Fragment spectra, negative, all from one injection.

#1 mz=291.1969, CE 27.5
57.0347	10	C3H5O-
58.9898	9
59.0139	57	C2H3O2-
111.0815	159	C7H11O-
116.9287	11
121.0304	9	C7H5O2-
137.0970	16	C9H13O-
167.1077	35	C10H15O2-
177.1289	38	C12H17O-
179.1079	12	C11H15O2-
195.1391	127	C12H19O2- loss of C6H8O
247.2068	37	C17H27O- loss of CO2
273.1859	10	C18H25O2- loss of H2O
291.1970	999	precursor
What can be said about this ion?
C18H27O3-; most likely C18H28O3 as [M-H]-. No structure assigned.

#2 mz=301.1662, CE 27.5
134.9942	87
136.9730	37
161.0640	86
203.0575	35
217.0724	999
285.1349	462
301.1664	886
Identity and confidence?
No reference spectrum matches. Candidate ion formulas, none certain: C16H29OS2- (82% of fragment height); C15H25O6- (75% of fragment height).

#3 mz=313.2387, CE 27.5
59.0139	39	C2H3O2-
91.0221	19
135.0455	15
149.0095	12
151.0132	12
251.2384	906	C17H31O- loss of CH2O3
252.2413	12
269.2481	15
295.2281	328	C18H31O3- loss of H2O
313.2391	999	precursor
What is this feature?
A weak lead: FA 18:1;O2, C18H34O4, [M-H]-.

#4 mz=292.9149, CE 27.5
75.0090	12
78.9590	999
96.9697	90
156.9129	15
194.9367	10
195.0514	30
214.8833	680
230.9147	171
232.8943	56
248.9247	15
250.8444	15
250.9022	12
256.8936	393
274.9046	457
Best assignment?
Likely inorganic or metal-containing ion.

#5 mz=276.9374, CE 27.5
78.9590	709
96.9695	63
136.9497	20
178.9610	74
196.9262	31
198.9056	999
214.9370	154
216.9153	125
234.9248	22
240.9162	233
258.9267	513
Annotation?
Likely inorganic or metal-containing ion.

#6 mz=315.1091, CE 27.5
109.0295	42	C6H5O2-
122.0365	12
123.0453	999	C7H7O2-
153.0201	23
153.0559	976	C8H9O3-
315.1102	31	precursor
Best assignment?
Tentatively Cimidahurinine, OCCc1ccc(O)c(OC2OC(CO)C(O)C(O)C2O)c1 or a related isomer (C14H20O8, [M-H]-). Class: Organooxygen compounds.
Ranked candidates for C14H20O8 [M-H]-: 0.10 2-Hydroxy-4-(2-hydroxyethyl)phenyl-beta-D-glucopyranoside, OCCc1ccc(OC2OC(CO)C(O)C(O)C2O)c(O)c1; 0.05 Cimidahurinine, OCCc1ccc(O)c(OC2OC(CO)C(O)C(O)C2O)c1; 0.85 not listed

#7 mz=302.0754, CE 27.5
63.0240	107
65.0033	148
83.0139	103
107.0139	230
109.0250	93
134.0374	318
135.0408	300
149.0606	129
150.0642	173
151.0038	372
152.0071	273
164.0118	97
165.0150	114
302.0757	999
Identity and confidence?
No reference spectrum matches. No confident formula. Small ions: 83.0139 C4H3O2-, 63.0240 C5H3-.

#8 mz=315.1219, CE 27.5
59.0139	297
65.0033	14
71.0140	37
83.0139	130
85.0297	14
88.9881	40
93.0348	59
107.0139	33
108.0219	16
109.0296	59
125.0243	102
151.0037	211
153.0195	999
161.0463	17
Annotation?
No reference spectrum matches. Candidate ion formulas, none certain: C11H24O8P- (95% of fragment height). Small ions: 109.0296 C6H5O2-, 93.0348 C6H5O-, 83.0139 C4H3O2-, 59.0139 C2H3O2-.

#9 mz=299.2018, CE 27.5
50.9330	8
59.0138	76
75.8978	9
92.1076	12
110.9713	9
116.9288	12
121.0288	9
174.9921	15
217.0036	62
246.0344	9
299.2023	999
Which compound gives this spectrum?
Likely dehydroabietic acid, CC(C)c1ccc2c(c1)CCC1C(C)(C(=O)O)CCCC21C (C20H28O2, [M-H]-).

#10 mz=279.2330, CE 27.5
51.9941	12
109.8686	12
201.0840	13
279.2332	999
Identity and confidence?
Best ion formula, uncertain: C18H31O2-.

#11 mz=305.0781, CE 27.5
59.0140	172	C2H3O2- acetate or sugar cross-ring ion
71.0138	287	C3H3O2-
88.0404	999	C3H6NO2-
115.0035	398	C4H3O4- (*C(CC(=O)O)C(=O)O)
116.0508	131	C8H6N-
132.0303	500	C4H6NO4- (*NC(CC(=O)O)C(=O)O)
144.0457	819	C9H6NO- (*CC1C(=O)Nc2ccccc21)
146.0614	942	C9H8NO- (*CC1C(=O)Nc2ccccc21)
162.0561	181	C9H8NO2-
172.0406	286	C10H6NO2- (*C(=O)CC1C(=O)Nc2ccccc21)
189.0674	633	C10H9N2O2- (*NC(=O)CC1C(=O)Nc2ccccc21)
190.0513	138	C10H8NO3-
261.0888	268	C13H13N2O4- loss of CO2
305.0785	753	precursor
Which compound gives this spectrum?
Likely 2-oxindole-3-acetyl-aspartic acid, O=C(O)CC(NC(=O)CC1C(=O)Nc2ccccc21)C(=O)O (C14H14N2O6, [M-H]-). Class: Carboxylic acids and derivatives.
Ranked candidates for C14H14N2O6 [M-H]-: 0.74 2-oxindole-3-acetyl-aspartic acid, O=C(O)CC(NC(=O)CC1C(=O)Nc2ccccc21)C(=O)O; 0.26 not listed

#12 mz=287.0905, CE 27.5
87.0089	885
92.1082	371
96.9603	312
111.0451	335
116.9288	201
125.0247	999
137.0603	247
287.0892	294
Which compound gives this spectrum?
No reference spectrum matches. No confident formula. Small ions: 125.0247 C6H5O3-, 111.0451 C6H7O2-, 87.0089 C3H3O3-.

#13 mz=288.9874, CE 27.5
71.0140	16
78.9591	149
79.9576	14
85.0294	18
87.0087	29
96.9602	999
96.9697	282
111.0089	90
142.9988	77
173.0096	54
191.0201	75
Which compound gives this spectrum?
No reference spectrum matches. No confident formula. Small ions: 173.0096 C6H5O6-, 142.9988 C5H3O5-, 111.0089 C5H3O3-.

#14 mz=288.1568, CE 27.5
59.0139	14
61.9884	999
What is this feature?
Best ion formula, uncertain: C12H22N3O5-.

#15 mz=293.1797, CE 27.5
92.1010	23
96.9602	999	HO4S-
199.1711	45	C12H23O2- loss of C2H6O2S
221.1549	58	C14H21O2- loss of H8O2S
236.1063	16
293.1800	639	precursor
Annotation?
C14H29O4S-; most likely C14H30O4S as [M-H]-. No structure assigned. Class: Organic sulfuric acids and derivatives.
Ranked candidates for C14H30O4S [M-H]-: 0.30 Myristyl sulfate, CCCCCCCCCCCCCCOS(=O)(=O)O; 0.11 sodium-tetradecyl-sulfate, CCCCC(CC)CCC(CC(C)C)OS(=O)(=O)O; 0.59 not listed

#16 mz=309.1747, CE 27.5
79.9574	104
95.9526	23
96.9601	999	HO4S-
105.0344	41	C7H5O-
122.9762	50	C2H3O4S-
133.0297	165
177.0193	55
309.1749	971	precursor
What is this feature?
[M-H]- of C14H30O5S; probably C12-ae1s (tentative), CCCCCCCCCCCCOCCOS(=O)(=O)O or a near isomer. Class: Organic sulfuric acids and derivatives.
Ranked candidates for C14H30O5S [M-H]-: 0.80 C12-ae1s (tentative), CCCCCCCCCCCCOCCOS(=O)(=O)O; 0.20 not listed

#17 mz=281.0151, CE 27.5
59.0139	33
60.9931	169	CHO3-
71.0138	72	C3H3O2-
75.0088	11
83.0139	20
87.0087	28
88.9880	999	C2HO4-
89.0244	100	C3H5O3-
99.0090	45	C4H3O3-
111.0088	30
112.9881	143	C4HO4-
142.9985	29
149.0091	26
173.0096	36
What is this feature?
C8H9O11-; most likely C8H10O11 as [M-H]-. No structure assigned.

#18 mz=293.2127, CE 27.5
59.0138	21	C2H3O2-
89.9342	14
96.9600	99
116.9815	14
120.9249	15
125.0971	69	C8H13O-
149.0974	24	C10H13O-
185.1184	95	C10H17O3-
197.1170	16
220.1479	32	C14H20O2-•
221.1542	103	C14H21O2- loss of C4H8O
236.1055	68
293.2124	999	precursor
What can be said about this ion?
Likely the lipid FA 18:3;O (C18H30O3, [M-H]-).

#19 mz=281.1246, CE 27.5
59.0139	999	C2H3O2-
221.1026	31
What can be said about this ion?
C11H21O8-; most likely C9H18O6 as [M+CH3COO]-. No structure assigned.
Ranked candidates for C9H18O6 [M+CH3COO]-: 0.11 2-(hydroxymethyl)-6-propan-2-yloxyoxane-3,4,5-triol, CC(C)OC1OC(CO)C(O)C(O)C1O; 0.04 2,5-bis(hydroxymethyl)-2-propan-2-yloxyoxolane-3,4-diol, CC(C)OC1(CO)OC(CO)C(O)C1O; 0.85 not listed

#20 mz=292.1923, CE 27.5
156.1395	999	C9H18NO- (*NC(=O)CCCCCCCC)
200.1291	60	C10H18NO3- loss of C7H8
Annotation?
Likely Nonivamide, CCCCCCCCC(=O)NCc1ccc(O)c(OC)c1 (C17H27NO3, [M-H]-). Class: Phenols.
Ranked candidates for C17H27NO3 [M-H]-: 0.73 Nonivamide, CCCCCCCCC(=O)NCc1ccc(O)c(OC)c1; 0.16 Nordihydrocapsaicin, COc1cc(CNC(=O)CCCCCC(C)C)ccc1O; 0.11 not listed

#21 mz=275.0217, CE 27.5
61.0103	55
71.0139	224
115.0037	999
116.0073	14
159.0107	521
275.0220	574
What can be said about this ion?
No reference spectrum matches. No confident formula. Small ions: 115.0037 C4H3O4-, 71.0139 C3H3O2-.

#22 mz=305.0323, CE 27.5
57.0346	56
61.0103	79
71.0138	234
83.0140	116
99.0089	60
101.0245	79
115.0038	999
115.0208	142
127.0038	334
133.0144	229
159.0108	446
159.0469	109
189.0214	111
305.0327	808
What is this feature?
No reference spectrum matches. No confident formula. Small ions: 127.0038 C5H3O4-, 115.0038 C4H3O4-, 101.0245 C4H5O3-, 99.0089 C4H3O3-, 83.0140 C4H3O2-, 71.0138 C3H3O2-, 57.0346 C3H5O-.

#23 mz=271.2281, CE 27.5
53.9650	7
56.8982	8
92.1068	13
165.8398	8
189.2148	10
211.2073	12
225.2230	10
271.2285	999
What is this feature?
The ion is C16H31O3-.

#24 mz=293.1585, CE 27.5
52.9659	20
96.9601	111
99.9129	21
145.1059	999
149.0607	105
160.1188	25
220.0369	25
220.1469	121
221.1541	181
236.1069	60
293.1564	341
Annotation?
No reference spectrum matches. Candidate ion formulas, none certain: C17H25O2S- (64% of fragment height). If right, neutral C17H26O2S, [M-H]-. If C17H25O2S-: main product ions: 221.1541 C14H21O2-, 149.0607 C9H9O2-, 145.1059 C8H17S-.

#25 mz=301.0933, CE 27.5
71.0139	15
95.0137	57	C5H3O2-
121.0296	10
123.0089	999
124.0168	45
137.0250	18
138.0324	468	C7H6O3-•
139.0404	73	C7H7O3-
161.0457	17
178.0278	10
181.0505	36
301.0935	24	precursor
Which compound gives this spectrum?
Tentatively Tachioside, COc1cc(OC2OC(CO)C(O)C(O)C2O)ccc1O or a related isomer (C13H18O8, [M-H]-). Class: Organooxygen compounds.
Ranked candidates for C13H18O8 [M-H]-: 0.18 Tachioside, COc1cc(OC2OC(CO)C(O)C(O)C2O)ccc1O; 0.05 Methoxybenzenediol + O-Hex, COc1cc(O)ccc1OC1OC(CO)C(O)C(O)C1O; 0.77 not listed

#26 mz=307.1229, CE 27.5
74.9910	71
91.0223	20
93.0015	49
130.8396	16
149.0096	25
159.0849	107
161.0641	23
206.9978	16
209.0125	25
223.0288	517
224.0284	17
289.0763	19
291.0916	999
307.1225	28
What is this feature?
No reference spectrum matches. Candidate ion formulas, none certain: C14H19N4O2S- (73% of fragment height). If right, neutral C14H20N4O2S, [M-H]-. If C14H19N4O2S-: fragments: 291.0916 C13H15N4O2S-, 223.0288 C8H7N4O2S-, 159.0849 C8H15OS-, 93.0015 C2H5O2S-, 74.9910 C2H3OS-.

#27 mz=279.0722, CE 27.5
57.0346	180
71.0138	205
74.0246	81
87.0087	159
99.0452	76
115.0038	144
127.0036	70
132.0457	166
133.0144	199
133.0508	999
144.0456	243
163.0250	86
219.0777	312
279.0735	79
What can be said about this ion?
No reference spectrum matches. No confident formula. Losses from the precursor: C6H10O4 to 133.0144. Small ions: 127.0036 C5H3O4-, 115.0038 C4H3O4-, 99.0452 C5H7O2-, 87.0087 C3H3O3-, 74.0246 C2H4NO2-, 71.0138 C3H3O2-, 57.0346 C3H5O-.

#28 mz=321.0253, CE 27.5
59.0138	56	C2H3O2-
69.0347	27
73.0295	32
85.0660	27
97.0296	30
101.0245	32
103.0038	40	C3H3O4-
113.0609	38
115.0400	90
125.0244	930	C6H5O3-
163.0251	135
169.0143	999	C7H5O5-
175.0607	74
239.0566	14
Which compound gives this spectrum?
Tentatively Digallic acid, O=C(O)c1cc(O)c(O)c(OC(=O)c2cc(O)c(O)c(O)c2)c1 (C14H10O9, [M-H]-).
Ranked candidates for C14H10O9 [M-H]-: 0.58 Digallic acid, O=C(O)c1cc(O)c(O)c(OC(=O)c2cc(O)c(O)c(O)c2)c1; 0.07 (3,4,5-trihydroxybenzoyl) 3,4,5-trihydroxybenzoate, O=C(OC(=O)c1cc(O)c(O)c(O)c1)c1cc(O)c(O)c(O)c1; 0.05 O=C(O)c1cc(O)c(OC(=O)c2cc(O)c(O)c(O)c2)c(O)c1; 0.05 (2,3,4-trihydroxybenzoyl) 2,3,4-trihydroxybenzoate, O=C(OC(=O)c1ccc(O)c(O)c1O)c1ccc(O)c(O)c1O; 0.03 3,4-dihydroxy-2-(3,4,5-trihydroxybenzoyl)oxybenzoic acid, O=C(Oc1c(C(=O)O)ccc(O)c1O)c1cc(O)c(O)c(O)c1; 0.22 not listed

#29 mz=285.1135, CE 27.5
93.0346	50	C6H5O-
106.0426	81
107.0503	324	C7H7O-
119.0500	41	C8H7O-
121.0293	45	C7H5O2-
123.0450	78	C7H7O2-
134.0374	168	C8H6O2-•
135.0453	999	C8H7O2-
149.0611	117	C9H9O2-
179.0715	68	C10H11O3-
237.0561	79	C15H9O3- loss of C2H8O
252.0799	209	C16H12O3-•
267.1029	127	C17H15O3- loss of H2O
285.1133	457	precursor
Best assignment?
Tentatively Tupichinol A, COc1ccc2c(c1C)OC(c1ccc(O)cc1)C(O)C2 (C17H18O4, [M-H]-).
Ranked candidates for C17H18O4 [M-H]-: 0.62 Tupichinol A, COc1ccc2c(c1C)OC(c1ccc(O)cc1)C(O)C2; 0.03 COc1cc2c(cc1C)CC(O)C(c1ccc(O)cc1)O2 (in silico); 0.35 not listed

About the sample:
Study organism: Cercis glabra
Acquired on: Q Exactive
Study: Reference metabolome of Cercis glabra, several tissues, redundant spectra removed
